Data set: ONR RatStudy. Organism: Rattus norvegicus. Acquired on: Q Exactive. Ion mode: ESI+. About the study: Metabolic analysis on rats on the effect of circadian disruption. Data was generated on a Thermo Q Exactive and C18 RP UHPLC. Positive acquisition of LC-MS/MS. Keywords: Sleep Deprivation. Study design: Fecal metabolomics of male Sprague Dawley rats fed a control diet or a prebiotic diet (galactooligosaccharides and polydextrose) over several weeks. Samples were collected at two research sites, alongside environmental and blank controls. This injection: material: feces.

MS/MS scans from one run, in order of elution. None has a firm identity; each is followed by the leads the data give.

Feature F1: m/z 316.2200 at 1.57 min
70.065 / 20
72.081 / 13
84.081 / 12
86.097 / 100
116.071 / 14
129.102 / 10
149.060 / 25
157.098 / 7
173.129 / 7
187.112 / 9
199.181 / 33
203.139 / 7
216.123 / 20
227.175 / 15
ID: Likely formula C15H29N3O4 ([M+H]+, ion C15H30N3O4+). A better scan would help confirm this.

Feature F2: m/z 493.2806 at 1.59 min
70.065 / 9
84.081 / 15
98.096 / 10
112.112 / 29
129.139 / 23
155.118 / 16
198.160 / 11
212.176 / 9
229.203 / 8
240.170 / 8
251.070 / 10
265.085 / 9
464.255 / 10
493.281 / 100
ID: [M+H]+ of C28H36N4O4; a weak lead is O=C1C2c3cc(ccc3OC2c2ccc(O)cc2)C2CC(O)=NCCCN1CCCCNCCCN2 or something close to it. Likely class: 2-arylbenzofuran flavonoids.
Candidates for C28H36N4O4 [M+H]+, with the chance of each: O=C1C2c3cc(ccc3OC2c2ccc(O)cc2)C2CC(O)=NCCCN1CCCCNCCCN2: 36%; O=C1CC2NCCCNCCCCN(CCCN1)C(=O)C1c3c(cccc32)OC1c1ccc(O)cc1: 12%; O=C1CC2NCCCNCCCCN(CCCN1)C(=O)C=Cc1ccc(O)c(c1)Oc1ccc2cc1: 9%; O=C1CC2NCCCCNCCCN(CCCN1)C(=O)C1c3cc2ccc3OC1c1ccc(O)cc1: 6%; something else: 37%

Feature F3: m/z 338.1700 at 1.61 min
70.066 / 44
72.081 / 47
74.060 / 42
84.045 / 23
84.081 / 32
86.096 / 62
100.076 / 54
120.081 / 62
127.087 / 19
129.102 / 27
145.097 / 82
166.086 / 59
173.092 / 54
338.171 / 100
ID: Fragment formulas: 173.092 C7H13N2O3+, 166.086 C9H12NO2+, 145.097 C6H13N2O2+, 120.081 C8H10N+, 100.076 C5H10NO+, 86.096 C5H12N+. [M+H]+ of C16H23N3O5; a weak lead is Thr-Ala-Phe, CC(NC(=O)C(N)C(C)O)C(=O)NC(Cc1ccccc1)C(=O)O or something close to it.
Candidates for C16H23N3O5 [M+H]+, with the chance of each: Thr-Ala-Phe, CC(NC(=O)C(N)C(C)O)C(=O)NC(Cc1ccccc1)C(=O)O: 27%; Ala-Thr-Phe, CC(N)C(=O)NC(C(=O)NC(Cc1ccccc1)C(=O)O)C(C)O: 5%; something else: 68%

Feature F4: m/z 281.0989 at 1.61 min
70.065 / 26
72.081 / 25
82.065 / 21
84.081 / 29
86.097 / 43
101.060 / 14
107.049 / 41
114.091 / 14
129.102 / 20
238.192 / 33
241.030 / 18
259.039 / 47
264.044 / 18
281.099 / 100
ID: By mass alone: 86.097 C5H12N+, 84.081 C5H10N+, 82.065 C5H8N+, 72.081 C4H10N+, 70.065 C4H8N+. Commonly read as 86.097 (leucine or isoleucine immonium), 84.081 (lysine or pipecolate immonium), 70.065 (proline immonium), though other structures fit.

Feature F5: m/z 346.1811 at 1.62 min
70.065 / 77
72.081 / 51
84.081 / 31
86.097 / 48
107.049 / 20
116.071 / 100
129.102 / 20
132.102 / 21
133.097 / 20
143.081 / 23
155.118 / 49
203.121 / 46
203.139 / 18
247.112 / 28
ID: [M+H]+ of C15H27N3O4S; a weak lead is Val-Met-Pro, CSCCC(NC(=O)C(N)C(C)C)C(=O)N1CCCC1C(=O)O or something close to it.
Candidates for C15H27N3O4S [M+H]+, with the chance of each: Val-Met-Pro, CSCCC(NC(=O)C(N)C(C)C)C(=O)N1CCCC1C(=O)O: 41%; something else: 59%

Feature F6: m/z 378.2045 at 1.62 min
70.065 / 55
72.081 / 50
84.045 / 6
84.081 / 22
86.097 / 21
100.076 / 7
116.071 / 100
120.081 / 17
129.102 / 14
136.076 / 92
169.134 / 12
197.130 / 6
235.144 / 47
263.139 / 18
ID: Fragments: 235.144 C13H19N2O2+, 136.076 C8H10NO+, 116.071 C5H10NO2+, 84.081 C5H10N+, 72.081 C4H10N+, 70.065 C4H8N+. [M+H]+ of C19H27N3O5; a weak lead is Val-Tyr-Pro, CC(C)C(N)C(=O)NC(Cc1ccc(O)cc1)C(=O)N1CCCC1C(=O)O or something close to it. Likely class: Carboxylic acids and derivatives.
Candidates for C19H27N3O5 [M+H]+, with the chance of each: Val-Tyr-Pro, CC(C)C(N)C(=O)NC(Cc1ccc(O)cc1)C(=O)N1CCCC1C(=O)O: 25%; Tyr-Val-Pro, CC(C)C(NC(=O)C(N)Cc1ccc(O)cc1)C(=O)N1CCCC1C(=O)O: 21%; something else: 54%

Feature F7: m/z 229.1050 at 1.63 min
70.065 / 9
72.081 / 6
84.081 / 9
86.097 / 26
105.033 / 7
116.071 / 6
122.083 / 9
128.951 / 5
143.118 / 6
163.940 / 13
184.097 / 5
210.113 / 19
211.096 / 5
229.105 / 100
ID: By mass alone: 86.097 C5H12N+, 84.081 C5H10N+, 72.081 C4H10N+, 70.065 C4H8N+. Commonly read as 86.097 (leucine or isoleucine immonium), 84.081 (lysine or pipecolate immonium), 70.065 (proline immonium), though other structures fit.

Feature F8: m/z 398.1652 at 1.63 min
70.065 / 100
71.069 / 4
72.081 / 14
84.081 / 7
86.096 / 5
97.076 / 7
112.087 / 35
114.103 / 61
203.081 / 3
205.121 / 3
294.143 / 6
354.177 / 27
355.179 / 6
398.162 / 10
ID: Precursor loses CO2 to 354.177. By mass alone: 97.076 C5H9N2+, 86.096 C5H12N+, 84.081 C5H10N+, 72.081 C4H10N+, 70.065 C4H8N+. Commonly read as 70.065 (proline immonium), though other structures fit.

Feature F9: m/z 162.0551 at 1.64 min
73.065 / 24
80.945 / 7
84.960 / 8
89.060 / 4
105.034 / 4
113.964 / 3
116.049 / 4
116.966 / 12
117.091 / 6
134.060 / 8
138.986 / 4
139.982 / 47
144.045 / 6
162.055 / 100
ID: Precursor loses H2O to 144.045, CO to 134.060. Composition C9H8NO2+; not identified further. Possibly formed in the source.

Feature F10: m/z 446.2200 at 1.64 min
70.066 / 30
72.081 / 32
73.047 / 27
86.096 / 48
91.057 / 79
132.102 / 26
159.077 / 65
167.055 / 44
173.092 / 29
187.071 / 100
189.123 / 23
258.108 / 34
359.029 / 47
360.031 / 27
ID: By mass alone: 86.096 C5H12N+, 72.081 C4H10N+, 70.066 C4H8N+. Commonly read as 86.096 (leucine or isoleucine immonium), 70.066 (proline immonium), though other structures fit.

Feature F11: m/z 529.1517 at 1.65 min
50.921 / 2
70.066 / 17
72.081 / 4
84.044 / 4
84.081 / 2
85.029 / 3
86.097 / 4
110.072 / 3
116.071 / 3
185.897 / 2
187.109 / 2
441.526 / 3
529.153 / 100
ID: Ion formula probably C24H29N6O2S3+. A better scan would help confirm this.
Candidates for C24H28N6O2S3 [M+H]+, with the chance of each: CN1CCN(c2ccc(S(=O)(=O)c3ccc(N4CCN(C)CC4)c(N=C=S)c3)cc2N=C=S)CC1: 34%; something else: 66%

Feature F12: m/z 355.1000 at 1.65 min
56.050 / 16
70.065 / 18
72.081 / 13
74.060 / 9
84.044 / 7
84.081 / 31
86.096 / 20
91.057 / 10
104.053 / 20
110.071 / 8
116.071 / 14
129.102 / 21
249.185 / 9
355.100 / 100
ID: By mass alone: 116.071 C5H10NO2+, 86.096 C5H12N+, 84.081 C5H10N+, 84.044 C4H6NO+, 74.060 C3H8NO+, 72.081 C4H10N+, 70.065 C4H8N+, 56.050 C3H6N+. Commonly read as 86.096 (leucine or isoleucine immonium), 84.081 (lysine or pipecolate immonium), 84.044 (glutamate or glutamine fragment), though other structures fit.

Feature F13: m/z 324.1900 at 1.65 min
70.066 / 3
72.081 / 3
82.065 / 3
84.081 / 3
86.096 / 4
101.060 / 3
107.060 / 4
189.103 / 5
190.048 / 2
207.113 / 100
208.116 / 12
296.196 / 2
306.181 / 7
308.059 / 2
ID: Ion formula probably C16H26N3O4+.

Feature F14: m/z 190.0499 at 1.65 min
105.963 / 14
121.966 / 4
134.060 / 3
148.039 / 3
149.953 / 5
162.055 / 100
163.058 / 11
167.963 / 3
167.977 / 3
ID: Precursor loses CO to 162.055. [M+H]+ of C10H7NO3; a weak lead is Kynurenic acid, O=C(O)c1cc(=O)c2ccccc2[nH]1 or something close to it.
Candidates for C10H7NO3 [M+H]+, with the chance of each: Kynurenic acid, O=C(O)c1cc(=O)c2ccccc2[nH]1: 27%; 8-hydroxy-2-quinolinecarboxylic acid, O=C(O)c1ccc2cccc(O)c2n1: 5%; something else: 68%

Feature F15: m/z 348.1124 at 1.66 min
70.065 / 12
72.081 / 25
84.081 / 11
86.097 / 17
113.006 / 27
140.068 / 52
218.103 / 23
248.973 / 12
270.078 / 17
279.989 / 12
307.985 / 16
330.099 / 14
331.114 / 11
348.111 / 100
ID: By mass alone: 86.097 C5H12N+, 84.081 C5H10N+, 72.081 C4H10N+, 70.065 C4H8N+. Commonly read as 86.097 (leucine or isoleucine immonium), 84.081 (lysine or pipecolate immonium), 70.065 (proline immonium), though other structures fit.

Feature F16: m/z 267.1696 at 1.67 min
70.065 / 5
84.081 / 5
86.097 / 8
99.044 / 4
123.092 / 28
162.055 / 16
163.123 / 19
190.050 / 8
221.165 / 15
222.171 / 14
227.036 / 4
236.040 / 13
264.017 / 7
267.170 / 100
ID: Precursor loses CH2O2 to 221.165. [M+Na]+ of C12H24N2O3; a weak lead is Leucylleucine, CC(C)CC(N)C(=O)NC(CC(C)C)C(=O)O or something close to it. Another ion of the same compound would help confirm this.

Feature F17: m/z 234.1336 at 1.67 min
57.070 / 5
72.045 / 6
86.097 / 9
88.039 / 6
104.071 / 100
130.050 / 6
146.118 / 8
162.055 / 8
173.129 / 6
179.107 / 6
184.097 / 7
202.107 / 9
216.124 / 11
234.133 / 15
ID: Precursor loses H2O to 216.124. Tentatively Methyl pantothenate, COC(=O)CCNC(=O)C(O)C(C)(C)CO (C10H19NO5, [M+H]+). Likely class: Carboxylic acids and derivatives.
Candidates for C10H19NO5 [M+H]+, with the chance of each: Methyl pantothenate, COC(=O)CCNC(=O)C(O)C(C)(C)CO: 62%; something else: 38%

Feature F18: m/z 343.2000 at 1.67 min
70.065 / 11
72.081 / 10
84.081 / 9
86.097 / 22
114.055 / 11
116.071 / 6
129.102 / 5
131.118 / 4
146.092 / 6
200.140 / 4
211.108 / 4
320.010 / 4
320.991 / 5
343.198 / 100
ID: Likely formula C15H26N4O5 ([M+H]+, ion C15H27N4O5+). Likely class: Carboxylic acids and derivatives. A better scan would help confirm this.
Candidates for C15H26N4O5 [M+H]+, with the chance of each: Asn-Ile-Pro, CCC(C)C(NC(=O)C(N)CC(N)=O)C(=O)N1CCCC1C(=O)O: 11%; Asn-Leu-Pro, CC(C)CC(NC(=O)C(N)CC(N)=O)C(=O)N1CCCC1C(=O)O: 3%; something else: 86%

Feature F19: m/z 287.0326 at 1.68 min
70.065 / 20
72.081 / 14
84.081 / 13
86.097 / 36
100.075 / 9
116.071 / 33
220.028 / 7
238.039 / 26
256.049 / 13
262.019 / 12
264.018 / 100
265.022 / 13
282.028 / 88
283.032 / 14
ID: By mass alone: 86.097 C5H12N+, 84.081 C5H10N+, 72.081 C4H10N+, 70.065 C4H8N+. Commonly read as 86.097 (leucine or isoleucine immonium), 70.065 (proline immonium), though other structures fit.

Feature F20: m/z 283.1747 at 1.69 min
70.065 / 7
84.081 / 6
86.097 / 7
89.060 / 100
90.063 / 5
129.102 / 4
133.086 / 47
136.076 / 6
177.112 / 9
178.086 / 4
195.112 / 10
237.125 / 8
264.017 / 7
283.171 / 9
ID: Tentatively Hexaethylene glycol, OCCOCCOCCOCCOCCOCCO (C12H26O7, [M+H]+). A better scan would help confirm this.
Candidates for C12H26O7 [M+H]+, with the chance of each: Hexaethylene glycol, OCCOCCOCCOCCOCCOCCO: 50%; something else: 50%

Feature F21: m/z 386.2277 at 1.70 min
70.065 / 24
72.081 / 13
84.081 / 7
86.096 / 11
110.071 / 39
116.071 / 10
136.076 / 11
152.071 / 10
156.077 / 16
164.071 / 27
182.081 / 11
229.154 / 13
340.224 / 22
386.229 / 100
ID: Precursor loses CH2O2 to 340.224. Peaks explained: 164.071 C9H10NO2+, 110.071 C5H8N3+. Ion formula probably C18H32N3O6+.

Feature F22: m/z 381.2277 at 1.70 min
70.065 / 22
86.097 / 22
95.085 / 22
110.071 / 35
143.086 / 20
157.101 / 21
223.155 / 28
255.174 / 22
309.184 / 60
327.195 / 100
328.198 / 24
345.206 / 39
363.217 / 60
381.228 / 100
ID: Precursor loses H2O to 363.217, 2 H2O to 345.206, 3 H2O to 327.195. By mass alone: 157.101 C12H13+, 143.086 C11H11+, 95.085 C7H11+, 86.097 C5H12N+, 70.065 C4H8N+. Commonly read as 86.097 (leucine or isoleucine immonium), 70.065 (proline immonium), though other structures fit. Ranked ion formulas (unconfirmed): C22H29N4O2+, score 0.22.

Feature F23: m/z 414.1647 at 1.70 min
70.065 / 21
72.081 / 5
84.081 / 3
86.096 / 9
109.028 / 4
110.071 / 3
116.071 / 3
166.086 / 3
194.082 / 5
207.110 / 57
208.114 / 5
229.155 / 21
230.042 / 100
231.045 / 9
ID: Ion formula probably C19H25N3NaO6+. Another ion of the same compound would help confirm this.

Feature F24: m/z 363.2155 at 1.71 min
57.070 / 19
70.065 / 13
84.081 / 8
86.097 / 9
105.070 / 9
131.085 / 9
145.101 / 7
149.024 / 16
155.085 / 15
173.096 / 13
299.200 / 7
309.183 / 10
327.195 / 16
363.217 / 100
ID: Precursor loses 2 H2O to 327.195, 3 H2O to 309.183, CH2O2 + H2O to 299.200. By mass alone: 155.085 C12H11+, 145.101 C11H13+, 131.085 C10H11+, 105.070 C8H9+, 86.097 C5H12N+, 84.081 C5H10N+, 70.065 C4H8N+, 57.070 C4H9+. Commonly read as 86.097 (leucine or isoleucine immonium), 84.081 (lysine or pipecolate immonium), 70.065 (proline immonium), though other structures fit.

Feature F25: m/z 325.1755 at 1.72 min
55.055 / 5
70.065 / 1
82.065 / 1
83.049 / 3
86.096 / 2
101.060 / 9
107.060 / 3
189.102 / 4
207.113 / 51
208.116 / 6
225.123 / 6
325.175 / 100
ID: Composition C16H25N2O5+; not identified further. A better scan would help confirm this.

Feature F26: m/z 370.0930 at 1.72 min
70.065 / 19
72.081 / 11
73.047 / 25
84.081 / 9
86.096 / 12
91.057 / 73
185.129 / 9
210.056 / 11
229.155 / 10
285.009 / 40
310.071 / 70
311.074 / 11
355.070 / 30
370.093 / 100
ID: Precursor loses C2H4O2 to 310.071. By mass alone: 86.096 C5H12N+, 84.081 C5H10N+, 72.081 C4H10N+, 70.065 C4H8N+. Commonly read as 86.096 (leucine or isoleucine immonium), 70.065 (proline immonium), though other structures fit.

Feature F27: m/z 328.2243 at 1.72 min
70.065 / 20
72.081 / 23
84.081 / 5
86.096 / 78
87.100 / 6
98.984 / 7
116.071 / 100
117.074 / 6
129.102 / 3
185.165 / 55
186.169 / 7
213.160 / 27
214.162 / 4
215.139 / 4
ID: [M+H]+ of C16H29N3O4; a weak lead is Leu-Val-Pro, CC(C)CC(N)C(=O)NC(C(=O)N1CCCC1C(=O)O)C(C)C or something close to it. Likely class: Carboxylic acids and derivatives.
Candidates for C16H29N3O4 [M+H]+, with the chance of each: Ile-Val-Pro, CCC(C)C(N)C(=O)NC(C(=O)N1CCCC1C(=O)O)C(C)C: 10%; Val-Ile-Pro, CCC(C)C(NC(=O)C(N)C(C)C)C(=O)N1CCCC1C(=O)O: 8%; Leu-Val-Pro, CC(C)CC(N)C(=O)NC(C(=O)N1CCCC1C(=O)O)C(C)C: 6%; Val-Leu-Pro, CC(C)CC(NC(=O)C(N)C(C)C)C(=O)N1CCCC1C(=O)O: 4%; something else: 72%

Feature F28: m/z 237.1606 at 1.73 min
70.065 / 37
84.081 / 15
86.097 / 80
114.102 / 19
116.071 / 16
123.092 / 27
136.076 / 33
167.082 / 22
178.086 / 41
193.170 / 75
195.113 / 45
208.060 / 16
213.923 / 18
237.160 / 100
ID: Precursor loses C3H6 to 195.113, CO2 to 193.170, C3H9N to 178.086. Ion formula probably C13H21N2O2+. A better scan would help confirm this.

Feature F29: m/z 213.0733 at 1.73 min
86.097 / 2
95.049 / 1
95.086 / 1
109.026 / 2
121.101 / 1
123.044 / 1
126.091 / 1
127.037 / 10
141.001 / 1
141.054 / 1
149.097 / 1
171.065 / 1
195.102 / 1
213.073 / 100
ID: Unknown.
